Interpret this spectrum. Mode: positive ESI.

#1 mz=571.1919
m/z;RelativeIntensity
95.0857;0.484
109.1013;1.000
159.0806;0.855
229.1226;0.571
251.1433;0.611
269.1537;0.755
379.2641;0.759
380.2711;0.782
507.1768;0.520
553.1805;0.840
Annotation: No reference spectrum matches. Formula candidates: C30H36O7PS+ (score 0.12, explains 96%). Neutral losses: H2O to 553.1805, CH2O2 + H2O to 507.1768. Low-mass fragments fit 109.1013 C8H13+, 95.0857 C7H11+. RT = 602 s

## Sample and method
Source given for the study: environmental samples
Mass spectrometer: Q Exactive
Study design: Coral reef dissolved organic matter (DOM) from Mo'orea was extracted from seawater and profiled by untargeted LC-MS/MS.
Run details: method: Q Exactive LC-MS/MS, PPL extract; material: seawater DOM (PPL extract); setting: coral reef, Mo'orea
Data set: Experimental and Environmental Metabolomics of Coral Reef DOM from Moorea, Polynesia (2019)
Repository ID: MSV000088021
